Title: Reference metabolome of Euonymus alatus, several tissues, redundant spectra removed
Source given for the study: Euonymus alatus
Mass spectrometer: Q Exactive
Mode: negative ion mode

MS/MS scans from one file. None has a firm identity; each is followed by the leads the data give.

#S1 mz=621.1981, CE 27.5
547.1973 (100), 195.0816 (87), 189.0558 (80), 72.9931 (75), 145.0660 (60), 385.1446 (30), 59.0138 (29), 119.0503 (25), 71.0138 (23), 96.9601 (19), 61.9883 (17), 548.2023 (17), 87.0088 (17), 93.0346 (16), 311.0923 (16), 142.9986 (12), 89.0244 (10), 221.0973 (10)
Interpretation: Precursor loses C2H2O3 to 547.1973. Low-mass fragments fit 142.9986 C5H3O5-, 93.0346 C6H5O-, 89.0244 C3H5O3-, 87.0088 C3H3O3-, 72.9931 C2HO3-, 71.0138 C3H3O2-, 59.0138 C2H3O2-. Often a marker: 93.0346 (phenolate); isomers are possible. Formula: undetermined. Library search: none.

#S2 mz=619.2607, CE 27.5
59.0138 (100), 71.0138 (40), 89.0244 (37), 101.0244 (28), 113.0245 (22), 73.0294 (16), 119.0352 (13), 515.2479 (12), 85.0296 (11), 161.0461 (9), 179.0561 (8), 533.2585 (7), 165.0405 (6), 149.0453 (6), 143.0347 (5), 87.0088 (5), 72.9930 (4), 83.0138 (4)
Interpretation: Ion C28H43O15-, likely [M-H]- of C28H44O15; structure open. Confidence 0.74.
Assigned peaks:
m/z 59.0138 C2H3O2-
m/z 71.0138 C3H3O2-
m/z 72.9930 C2HO3-
m/z 73.0294 C3H5O2-
m/z 83.0138 C4H3O2-
m/z 85.0296 C4H5O2-
m/z 87.0088 C3H3O3-
m/z 89.0244 C3H5O3-
m/z 101.0244 C4H5O3-
m/z 113.0245 C5H5O3-
m/z 119.0352 C4H7O4-
m/z 143.0347 C6H7O4-
m/z 149.0453 C5H9O5-
m/z 161.0461 C6H9O5-
m/z 165.0405 C5H9O6-
m/z 179.0561 C6H11O6-

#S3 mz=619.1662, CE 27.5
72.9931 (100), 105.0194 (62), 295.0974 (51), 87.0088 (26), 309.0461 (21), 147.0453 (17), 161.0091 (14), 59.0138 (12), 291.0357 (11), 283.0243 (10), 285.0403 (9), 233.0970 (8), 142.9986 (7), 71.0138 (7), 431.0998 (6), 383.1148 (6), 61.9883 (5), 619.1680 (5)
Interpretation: Low-mass fragments fit 142.9986 C5H3O5-, 105.0194 C3H5O4-, 87.0088 C3H3O3-, 72.9931 C2HO3-, 71.0138 C3H3O2-, 59.0138 C2H3O2-. Formula: undetermined. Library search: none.

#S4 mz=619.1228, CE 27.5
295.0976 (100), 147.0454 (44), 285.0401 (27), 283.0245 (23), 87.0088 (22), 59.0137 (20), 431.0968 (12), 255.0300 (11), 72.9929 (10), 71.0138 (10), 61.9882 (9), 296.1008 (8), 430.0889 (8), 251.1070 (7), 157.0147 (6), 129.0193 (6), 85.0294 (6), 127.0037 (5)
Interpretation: Low-mass fragments fit 157.0147 C6H5O5-, 127.0037 C5H3O4-, 87.0088 C3H3O3-, 85.0294 C4H5O2-, 72.9929 C2HO3-, 71.0138 C3H3O2-, 59.0137 C2H3O2-. Formula: undetermined. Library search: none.

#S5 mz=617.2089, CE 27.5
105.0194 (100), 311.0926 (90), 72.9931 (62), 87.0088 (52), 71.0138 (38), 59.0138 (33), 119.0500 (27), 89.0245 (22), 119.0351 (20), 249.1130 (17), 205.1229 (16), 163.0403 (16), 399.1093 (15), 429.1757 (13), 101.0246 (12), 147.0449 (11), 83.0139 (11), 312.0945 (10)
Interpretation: Best ion formula, uncertain: C27H37O16-. Confidence 0.84.
Assigned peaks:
m/z 59.0138 C2H3O2-
m/z 71.0138 C3H3O2-
m/z 72.9931 C2HO3-
m/z 83.0139 C4H3O2-
m/z 87.0088 C3H3O3-
m/z 89.0245 C3H5O3-
m/z 101.0246 C4H5O3-
m/z 105.0194 C3H5O4-
m/z 119.0351 C4H7O4-
m/z 119.0500 C8H7O-
m/z 147.0449 C9H7O2-
m/z 163.0403 C9H7O3-
m/z 249.1130 C14H17O4-
m/z 311.0926 C18H15O5-

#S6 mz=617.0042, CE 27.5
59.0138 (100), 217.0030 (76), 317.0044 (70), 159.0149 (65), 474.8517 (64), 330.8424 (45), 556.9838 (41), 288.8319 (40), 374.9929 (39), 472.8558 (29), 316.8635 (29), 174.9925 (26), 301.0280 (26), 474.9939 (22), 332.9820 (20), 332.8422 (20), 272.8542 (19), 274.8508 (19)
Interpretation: Precursor loses C2H4O2 to 556.9838. Low-mass fragments fit 59.0138 C2H3O2-. Formula: undetermined. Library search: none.

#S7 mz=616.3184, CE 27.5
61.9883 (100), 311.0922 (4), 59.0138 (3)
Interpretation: Candidate ion formulas, none certain: C26H50NO15- 0.80. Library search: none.

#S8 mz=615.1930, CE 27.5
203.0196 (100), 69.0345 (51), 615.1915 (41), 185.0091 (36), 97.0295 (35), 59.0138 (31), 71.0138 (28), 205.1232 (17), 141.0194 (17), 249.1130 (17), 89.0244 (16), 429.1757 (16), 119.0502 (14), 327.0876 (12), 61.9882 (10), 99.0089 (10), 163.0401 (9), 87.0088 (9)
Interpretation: Ion C27H35O16-, likely [M-H]- of C27H36O16; structure open. Confidence 0.86.
Assigned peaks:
m/z 59.0138 C2H3O2-
m/z 69.0345 C4H5O-
m/z 71.0138 C3H3O2-
m/z 87.0088 C3H3O3-
m/z 89.0244 C3H5O3-
m/z 97.0295 C5H5O2-
m/z 99.0089 C4H3O3-
m/z 119.0502 C8H7O-
m/z 141.0194 C6H5O4-
m/z 163.0401 C9H7O3-
m/z 185.0091 C7H5O6-
m/z 203.0196 C7H7O7-
m/z 205.1232 C13H17O2-
m/z 327.0876 C18H15O6-
m/z 615.1915 C27H35O16- (precursor)

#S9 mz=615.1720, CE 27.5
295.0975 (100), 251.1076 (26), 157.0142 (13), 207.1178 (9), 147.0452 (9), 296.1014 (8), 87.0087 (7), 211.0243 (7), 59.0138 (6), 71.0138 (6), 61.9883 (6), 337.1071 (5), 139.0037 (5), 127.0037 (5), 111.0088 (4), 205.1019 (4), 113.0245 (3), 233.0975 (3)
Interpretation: Best ion formula, uncertain: C30H31O14-. Confidence 0.76.
Assigned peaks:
m/z 59.0138 C2H3O2-
m/z 71.0138 C3H3O2-
m/z 87.0087 C3H3O3-
m/z 111.0088 C5H3O3-
m/z 127.0037 C5H3O4-
m/z 147.0452 C9H7O2-
m/z 157.0142 C6H5O5-
m/z 207.1178 C16H15-
m/z 251.1076 C17H15O2-
m/z 295.0975 C18H15O4-

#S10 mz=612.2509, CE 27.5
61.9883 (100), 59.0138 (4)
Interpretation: Formula: undetermined. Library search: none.

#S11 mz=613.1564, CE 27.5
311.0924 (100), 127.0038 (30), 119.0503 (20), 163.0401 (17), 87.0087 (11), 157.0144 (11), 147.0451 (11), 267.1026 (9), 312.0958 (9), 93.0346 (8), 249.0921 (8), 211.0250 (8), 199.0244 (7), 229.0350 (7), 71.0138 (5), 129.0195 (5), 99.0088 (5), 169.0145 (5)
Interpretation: Best ion formula, uncertain: C30H29O14-. Confidence 0.67.
Assigned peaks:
m/z 71.0138 C3H3O2-
m/z 87.0087 C3H3O3-
m/z 93.0346 C6H5O-
m/z 99.0088 C4H3O3-
m/z 119.0503 C8H7O-
m/z 127.0038 C5H3O4-
m/z 129.0195 C5H5O4-
m/z 147.0451 C9H7O2-
m/z 157.0144 C6H5O5-
m/z 163.0401 C9H7O3-
m/z 169.0145 C7H5O5-
m/z 211.0250 C9H7O6-
m/z 249.0921 C17H13O2-
m/z 267.1026 C17H15O3-
m/z 311.0924 C18H15O5-

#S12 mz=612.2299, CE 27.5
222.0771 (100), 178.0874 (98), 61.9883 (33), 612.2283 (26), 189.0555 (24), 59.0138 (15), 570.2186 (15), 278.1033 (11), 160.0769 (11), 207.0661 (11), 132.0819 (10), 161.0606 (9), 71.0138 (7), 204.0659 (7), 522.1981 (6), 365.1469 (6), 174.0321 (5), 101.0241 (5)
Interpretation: Best ion formula, uncertain: C28H38NO14-. Confidence 0.86.
Assigned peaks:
m/z 59.0138 C2H3O2-
m/z 71.0138 C3H3O2-
m/z 101.0241 C4H5O3-
m/z 132.0819 C9H10N-
m/z 160.0769 C10H10NO-
m/z 161.0606 C10H9O2-
m/z 178.0874 C10H12NO2-
m/z 189.0555 C11H9O3-
m/z 207.0661 C11H11O4-
m/z 222.0771 C11H12NO4-
m/z 278.1033 C14H16NO5-
m/z 365.1469 C15H25O10-
m/z 522.1981 C25H32NO11- loss of C3H6O3
m/z 612.2283 C28H38NO14- (precursor)

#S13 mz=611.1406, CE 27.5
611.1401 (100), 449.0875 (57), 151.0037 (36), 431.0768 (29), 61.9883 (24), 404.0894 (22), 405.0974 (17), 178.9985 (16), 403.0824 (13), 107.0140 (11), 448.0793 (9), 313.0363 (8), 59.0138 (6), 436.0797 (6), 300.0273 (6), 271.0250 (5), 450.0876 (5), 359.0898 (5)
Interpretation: Best ion formula, uncertain: C30H27O14-. Confidence 0.83.
Assigned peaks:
m/z 59.0138 C2H3O2-
m/z 313.0363 C16H9O7-
m/z 403.0824 C23H15O7-
m/z 436.0797 C23H16O9-•
m/z 449.0875 C24H17O9-
m/z 611.1401 C30H27O14- (precursor)

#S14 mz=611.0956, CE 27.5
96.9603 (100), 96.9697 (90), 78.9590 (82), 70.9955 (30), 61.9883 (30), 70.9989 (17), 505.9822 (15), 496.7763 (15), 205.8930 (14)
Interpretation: Reads as inorganic or metal-containing ion. Confidence 0.80.

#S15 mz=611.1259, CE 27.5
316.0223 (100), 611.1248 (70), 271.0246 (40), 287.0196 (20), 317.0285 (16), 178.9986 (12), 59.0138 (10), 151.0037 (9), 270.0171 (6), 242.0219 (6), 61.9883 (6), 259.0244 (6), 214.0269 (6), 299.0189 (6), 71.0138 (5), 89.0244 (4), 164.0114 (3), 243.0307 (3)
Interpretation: [M-H]- of C26H28O17; a weak lead is O=c1c(OC2OCC(O)C(O)C2OC2OC(CO)C(O)C(O)C2O)c(-c2cc(O)c(O)c(O)c2)oc2cc(O)cc(O)c12 or something close to it. Likely class: Flavonoids. Confidence 0.51.
Assigned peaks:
m/z 59.0138 C2H3O2-
m/z 71.0138 C3H3O2-
m/z 89.0244 C3H5O3-
m/z 316.0223 C15H8O8-•
m/z 611.1248 C26H27O17- (precursor)
